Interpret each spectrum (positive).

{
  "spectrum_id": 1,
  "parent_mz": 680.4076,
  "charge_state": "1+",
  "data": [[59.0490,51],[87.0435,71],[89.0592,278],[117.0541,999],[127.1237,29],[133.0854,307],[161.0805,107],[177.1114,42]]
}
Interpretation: [M+NH4]+ of C29H58O16; best candidate, uncertain: COC(=O)COCCOCCOCCOCCOCCOCCOCCOCCOCCOCCOCCOCCOCCO. Class: Carboxylic acids and derivatives. Confidence 0.69. Retention 4.9 min.
Annotated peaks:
  59.0490 = C3H7O+
  87.0435 = C4H7O2+
  89.0592 = C4H9O2+
  117.0541 = C5H9O3+
  133.0854 = C6H13O3+
  161.0805 = C7H13O4+
  177.1114 = C8H17O4+
Possible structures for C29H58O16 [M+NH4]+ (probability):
  COC(=O)COCCOCCOCCOCCOCCOCCOCCOCCOCCOCCOCCOCCOCCO (69%)
  O=C(O)CCOCCOCCOCCOCCOCCOCCOCCOCCOCCOCCOCCOCCOCCO (3%)
  other (28%)

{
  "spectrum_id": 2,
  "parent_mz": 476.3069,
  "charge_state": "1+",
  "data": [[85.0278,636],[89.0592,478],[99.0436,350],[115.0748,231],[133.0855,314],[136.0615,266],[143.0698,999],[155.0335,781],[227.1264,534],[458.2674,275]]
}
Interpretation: Ion C20H46NO11+, likely [M+NH4]+ of C20H42O11; structure open. A better scan would help confirm this. Confidence 0.75. Retention 5.1 min.
Annotated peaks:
  85.0278 = C4H5O2+
  89.0592 = C4H9O2+
  99.0436 = C5H7O2+
  115.0748 = C6H11O2+
  133.0855 = C6H13O3+
  143.0698 = C7H11O3+
  155.0335 = C7H7O4+
  227.1264 = C12H19O4+

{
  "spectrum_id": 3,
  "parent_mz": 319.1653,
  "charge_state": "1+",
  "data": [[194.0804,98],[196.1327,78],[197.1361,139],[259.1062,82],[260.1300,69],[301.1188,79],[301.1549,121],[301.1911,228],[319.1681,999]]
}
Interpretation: Composition C17H23N2O4+; not identified further. A better scan would help confirm this. Retention 5.2 min.

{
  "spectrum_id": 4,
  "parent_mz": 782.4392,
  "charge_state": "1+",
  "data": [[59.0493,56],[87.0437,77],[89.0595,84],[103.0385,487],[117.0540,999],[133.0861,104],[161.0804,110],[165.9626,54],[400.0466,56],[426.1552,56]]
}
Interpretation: [M+NH4]+ of C33H64O19; best candidate, uncertain: COC(=O)COCCOCCOCCOCCOCCOCCOCCOCCOCCOCCOCCOCCOCCOCCOCC(=O)O. Class: Carboxylic acids and derivatives. Confidence 0.62. Retention 5.2 min.
Annotated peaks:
  59.0493 = C3H7O+
  87.0437 = C4H7O2+
  89.0595 = C4H9O2+
  103.0385 = C4H7O3+
  117.0540 = C5H9O3+
  133.0861 = C6H13O3+
  161.0804 = C7H13O4+
Possible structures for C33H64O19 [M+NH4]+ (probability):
  COC(=O)COCCOCCOCCOCCOCCOCCOCCOCCOCCOCCOCCOCCOCCOCCOCC(=O)O (62%)
  other (38%)

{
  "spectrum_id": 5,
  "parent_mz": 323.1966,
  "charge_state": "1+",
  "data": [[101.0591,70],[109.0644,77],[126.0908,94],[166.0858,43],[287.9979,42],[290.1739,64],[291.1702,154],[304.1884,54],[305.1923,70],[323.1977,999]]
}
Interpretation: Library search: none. No confident formula. Mass differences fit CH4O to 291.1702. By mass alone: 166.0858 C9H12NO2+, 126.0908 C7H12NO+, 109.0644 C7H9O+, 101.0591 C5H9O2+. Retention 5.2 min.

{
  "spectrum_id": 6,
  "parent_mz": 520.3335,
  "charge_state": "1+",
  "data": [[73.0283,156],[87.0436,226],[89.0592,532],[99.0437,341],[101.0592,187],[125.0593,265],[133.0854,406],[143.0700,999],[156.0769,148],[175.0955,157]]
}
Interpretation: Ion C22H50NO12+, likely [M+NH4]+ of C22H46O12; structure open. Confidence 0.76. Retention 5.3 min.
Annotated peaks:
  73.0283 = C3H5O2+
  87.0436 = C4H7O2+
  89.0592 = C4H9O2+
  99.0437 = C5H7O2+
  101.0592 = C5H9O2+
  125.0593 = C7H9O2+
  133.0854 = C6H13O3+
  143.0700 = C7H11O3+
  175.0955 = C8H15O4+
Possible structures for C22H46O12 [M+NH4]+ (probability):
  undecaethylene glycol, OCCOCCOCCOCCOCCOCCOCCOCCOCCOCCOCCO (10%)
  other (90%)

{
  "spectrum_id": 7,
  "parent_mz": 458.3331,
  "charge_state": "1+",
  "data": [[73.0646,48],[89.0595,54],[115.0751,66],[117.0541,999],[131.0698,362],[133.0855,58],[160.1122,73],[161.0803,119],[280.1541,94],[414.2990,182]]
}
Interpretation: Ion formula probably C21H48NO9+. This ion alone may not settle the call. Confidence 0.80. Retention 5.3 min.
Annotated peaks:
  73.0646 = C4H9O+
  89.0595 = C4H9O2+
  115.0751 = C6H11O2+
  117.0541 = C5H9O3+
  131.0698 = C6H11O3+
  133.0855 = C6H13O3+
  160.1122 = C11H14N+
  161.0803 = C7H13O4+

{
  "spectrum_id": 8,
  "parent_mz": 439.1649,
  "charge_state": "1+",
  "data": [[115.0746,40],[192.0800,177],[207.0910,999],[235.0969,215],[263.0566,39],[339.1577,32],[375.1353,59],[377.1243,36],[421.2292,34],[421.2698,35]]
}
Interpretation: [M+H]+ of C22H23ClN6O2; a weak lead is CC(O)CCc1nc(Cl)c(CO)n1Cc1ccc(-c2ccccc2-c2nn[nH]n2)cc1 or something close to it. Confidence 0.52. Retention 5.3 min.
Annotated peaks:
  192.0800 = C14H10N+
  207.0910 = C14H11N2+
  235.0969 = C14H11N4+
Possible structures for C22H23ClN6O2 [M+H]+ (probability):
  CC(O)CCc1nc(Cl)c(CO)n1Cc1ccc(-c2ccccc2-c2nn[nH]n2)cc1 (41%)
  CCCC(O)c1nc(Cl)c(CO)n1Cc1ccc(-c2ccccc2-c2nn[nH]n2)cc1 (6%)
  other (53%)

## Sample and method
Source given for the study: environmental samples
Mass spectrometer: LTQ Orbitrap Elite
Method: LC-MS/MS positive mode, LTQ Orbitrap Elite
Material: seawater or river water
Extract: PPL solid-phase extraction
Site: Tijuana River
Latitude and longitude as deposited: 32.55 N, 117.08 W
Setting: river water (Tijuana River)
Study: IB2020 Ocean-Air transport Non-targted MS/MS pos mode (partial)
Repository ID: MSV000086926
